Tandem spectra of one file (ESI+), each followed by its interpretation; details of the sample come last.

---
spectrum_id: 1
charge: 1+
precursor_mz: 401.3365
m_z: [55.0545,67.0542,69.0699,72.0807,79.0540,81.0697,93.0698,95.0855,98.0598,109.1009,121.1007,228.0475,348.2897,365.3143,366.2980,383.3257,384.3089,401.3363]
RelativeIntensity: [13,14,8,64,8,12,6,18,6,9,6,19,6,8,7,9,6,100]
Likely formula C22H44N2O4 ([M+H]+, ion C22H45N2O4+). Estimated probability 0.88. Eluted at 5.2 min.
Peak formulas, by exact mass: m/z 401.3363 C22H45N2O4+ precursor; m/z 384.3089 C22H42NO4+ loss of NH3; m/z 383.3257 C22H43N2O3+ loss of H2O; m/z 365.3143 C22H41N2O2+ loss of 2 H2O; m/z 348.2897 C22H38NO2+ loss of 2 H2O + NH3; m/z 121.1007 C9H13+; m/z 109.1009 C8H13+; m/z 98.0598 C5H8NO+; m/z 95.0855 C7H11+; m/z 93.0698 C7H9+; m/z 81.0697 C6H9+; m/z 79.0540 C6H7+; m/z 72.0807 C4H10N+; m/z 69.0699 C5H9+; m/z 67.0542 C5H7+; m/z 55.0545 C4H7+

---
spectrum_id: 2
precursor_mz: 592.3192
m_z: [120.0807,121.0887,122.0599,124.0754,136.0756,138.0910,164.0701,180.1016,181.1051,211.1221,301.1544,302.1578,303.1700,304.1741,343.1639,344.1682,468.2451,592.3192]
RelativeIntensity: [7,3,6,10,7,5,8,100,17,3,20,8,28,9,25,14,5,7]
Low-mass fragments fit 136.0756 C8H10NO+, 124.0754 C7H10NO+, 122.0599 C7H8NO+, 120.0807 C8H10N+. No formula scored well. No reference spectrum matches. Eluted at 5.8 min.

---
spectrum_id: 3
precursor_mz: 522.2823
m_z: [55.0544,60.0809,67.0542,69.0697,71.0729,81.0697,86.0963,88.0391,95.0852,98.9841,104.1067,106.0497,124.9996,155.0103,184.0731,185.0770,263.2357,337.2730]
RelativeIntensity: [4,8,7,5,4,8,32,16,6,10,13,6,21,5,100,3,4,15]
Formula candidates: C24H45NO9P+, score 0.63. If right, neutral C24H44NO9P, [M+H]+. Under C24H45NO9P+: fragment formulas: 337.2730 C21H37O3+, 263.2357 C18H31O+, 184.0731 C5H15NO4P+, 155.0103 C3H8O5P+, 124.9996 C2H6O4P+, 106.0497 C3H8NO3+, 104.1067 C5H14NO+, 98.9841 H4O4P+, 95.0852 C7H11+, 88.0391 C3H6NO2+, 86.0963 C5H12N+, 81.0697 C6H9+, 69.0697 C5H9+, 67.0542 C5H7+, 60.0809 C3H10N+. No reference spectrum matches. Eluted at 7.4 min.

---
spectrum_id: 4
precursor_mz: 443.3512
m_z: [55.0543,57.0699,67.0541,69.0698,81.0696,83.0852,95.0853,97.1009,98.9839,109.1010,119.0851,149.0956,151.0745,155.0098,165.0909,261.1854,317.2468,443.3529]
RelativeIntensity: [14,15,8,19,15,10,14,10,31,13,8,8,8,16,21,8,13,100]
Best ion formula, uncertain: C29H47O3+. Estimated probability 0.54. Eluted at 8.4 min.
Peak formulas, by exact mass: m/z 443.3529 C29H47O3+ precursor; m/z 317.2468 C21H33O2+; m/z 261.1854 C17H25O2+; m/z 165.0909 C10H13O2+; m/z 151.0745 C9H11O2+; m/z 149.0956 C10H13O+; m/z 119.0851 C9H11+; m/z 109.1010 C8H13+; m/z 97.1009 C7H13+; m/z 95.0853 C7H11+; m/z 83.0852 C6H11+; m/z 81.0696 C6H9+; m/z 69.0698 C5H9+; m/z 67.0541 C5H7+; m/z 57.0699 C4H9+; m/z 55.0543 C4H7+
Chance of each structure for C29H46O3 [M+H]+: CC(C)CCCC(C)C1CCC2C3CCC4(O)CC5OC(=O)C=C5CC4(C)C3CCC12C 0.16; CC(=CC(=O)C1=C(C)C(=O)C(C)=C(C)C1=O)CCCC(C)CCCC(C)CCCC(C)C 0.06; CC(C)CCCC(C)C1CCC2C3CC(=O)C4CC5OC(=O)CC5CC4(C)C3CCC12C 0.04; CCC(C(C)C)C1OC1C(C)C1CCC2C3CC(=O)C4CC5OC5CC4(C)C3CCC12C 0.03; other 0.71

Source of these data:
Organism: Mus musculus
Mass spectrometer: Q Exactive
Extract: 70% methanol
Material: feces
Dataset: BAAT knockout mouse metabolome
Keywords: Mouse, bile acid, BAAT
MassIVE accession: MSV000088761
